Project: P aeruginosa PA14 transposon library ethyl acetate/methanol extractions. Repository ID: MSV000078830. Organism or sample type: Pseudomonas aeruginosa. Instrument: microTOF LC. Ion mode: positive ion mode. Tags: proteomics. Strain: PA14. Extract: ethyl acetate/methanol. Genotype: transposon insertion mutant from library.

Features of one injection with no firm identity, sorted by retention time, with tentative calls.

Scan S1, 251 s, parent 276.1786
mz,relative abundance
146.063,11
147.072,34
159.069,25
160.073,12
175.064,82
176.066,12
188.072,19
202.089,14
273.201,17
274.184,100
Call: Reads as calcium adduct ion (CaC16H28O+).

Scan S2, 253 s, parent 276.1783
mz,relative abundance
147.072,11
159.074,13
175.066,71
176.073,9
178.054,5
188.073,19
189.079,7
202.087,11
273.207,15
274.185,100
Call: Reads as calcium adduct ion (CaC16H28O+).

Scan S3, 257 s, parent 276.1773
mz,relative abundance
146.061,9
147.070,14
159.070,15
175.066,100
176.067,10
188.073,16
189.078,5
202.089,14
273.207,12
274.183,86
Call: Reads as calcium adduct ion (CaC16H28O+).

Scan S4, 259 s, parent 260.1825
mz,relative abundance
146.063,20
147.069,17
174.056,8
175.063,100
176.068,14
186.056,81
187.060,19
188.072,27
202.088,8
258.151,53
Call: Reads as calcium adduct ion (CaC11H28N2O2+).

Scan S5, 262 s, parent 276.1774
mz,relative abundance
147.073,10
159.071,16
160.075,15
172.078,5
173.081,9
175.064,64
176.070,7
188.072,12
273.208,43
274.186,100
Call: Reads as calcium adduct ion (CaC16H28O+).

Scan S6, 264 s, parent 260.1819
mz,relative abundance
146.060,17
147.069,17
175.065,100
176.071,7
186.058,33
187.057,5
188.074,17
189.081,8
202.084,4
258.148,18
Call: Reads as calcium adduct ion (CaC11H28N2O2+).

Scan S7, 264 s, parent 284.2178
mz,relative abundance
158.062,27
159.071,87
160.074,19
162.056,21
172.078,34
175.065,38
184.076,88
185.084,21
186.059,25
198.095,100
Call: Reads as calcium adduct ion (CaC14H32N2O+).

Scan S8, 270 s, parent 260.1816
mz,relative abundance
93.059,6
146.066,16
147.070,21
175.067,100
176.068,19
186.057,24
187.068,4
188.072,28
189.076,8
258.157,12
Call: Reads as calcium adduct ion (CaC11H28N2O2+).

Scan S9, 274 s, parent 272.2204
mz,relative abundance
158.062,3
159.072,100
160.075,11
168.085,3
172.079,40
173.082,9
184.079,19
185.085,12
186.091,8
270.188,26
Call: Best ion formula, uncertain: C15H30NO3+. A better scan would help confirm this.

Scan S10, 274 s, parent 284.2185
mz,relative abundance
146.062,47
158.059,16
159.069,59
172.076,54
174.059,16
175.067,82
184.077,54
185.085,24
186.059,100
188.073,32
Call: Reads as calcium adduct ion (CaC14H32N2O+).

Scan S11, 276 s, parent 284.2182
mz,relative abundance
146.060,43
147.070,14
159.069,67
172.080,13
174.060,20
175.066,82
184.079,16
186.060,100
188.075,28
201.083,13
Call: Reads as calcium adduct ion (CaC14H32N2O+).

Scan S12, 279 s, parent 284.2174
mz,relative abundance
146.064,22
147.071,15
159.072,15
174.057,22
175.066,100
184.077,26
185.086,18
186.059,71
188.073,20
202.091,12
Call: Reads as calcium adduct ion (CaC14H32N2O+).

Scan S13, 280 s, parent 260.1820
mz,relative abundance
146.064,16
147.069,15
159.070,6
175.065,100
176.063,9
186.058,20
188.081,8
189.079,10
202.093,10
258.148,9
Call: Reads as calcium adduct ion (CaC11H28N2O2+).

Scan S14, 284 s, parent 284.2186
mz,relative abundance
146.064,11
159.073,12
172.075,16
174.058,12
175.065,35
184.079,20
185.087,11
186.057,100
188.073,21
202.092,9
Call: Reads as calcium adduct ion (CaC14H32N2O+).

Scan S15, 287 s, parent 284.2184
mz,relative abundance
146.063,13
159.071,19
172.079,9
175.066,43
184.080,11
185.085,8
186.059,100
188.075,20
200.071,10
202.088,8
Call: Reads as calcium adduct ion (CaC14H32N2O+).

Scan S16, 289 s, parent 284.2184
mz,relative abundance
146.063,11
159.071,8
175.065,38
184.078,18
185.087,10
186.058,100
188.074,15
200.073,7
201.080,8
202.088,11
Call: Reads as calcium adduct ion (CaC14H32N2O+).

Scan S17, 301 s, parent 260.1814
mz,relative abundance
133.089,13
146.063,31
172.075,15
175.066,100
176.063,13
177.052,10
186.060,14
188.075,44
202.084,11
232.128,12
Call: Reads as calcium adduct ion (CaC11H28N2O2+).

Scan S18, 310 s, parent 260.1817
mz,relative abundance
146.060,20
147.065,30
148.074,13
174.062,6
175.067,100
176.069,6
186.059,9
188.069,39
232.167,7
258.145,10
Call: Reads as calcium adduct ion (CaC11H28N2O2+).

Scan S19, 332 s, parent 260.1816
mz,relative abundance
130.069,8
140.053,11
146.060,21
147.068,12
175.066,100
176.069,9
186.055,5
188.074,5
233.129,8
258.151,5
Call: Reads as calcium adduct ion (CaC11H28N2O2+).

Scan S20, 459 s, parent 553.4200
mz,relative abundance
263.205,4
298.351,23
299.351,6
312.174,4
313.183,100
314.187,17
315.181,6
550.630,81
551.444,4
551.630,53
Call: Best ion formula, uncertain: C34H58NaO4+. A better scan would help confirm this. Some main peaks are unassigned, so the spectrum may be mixed.
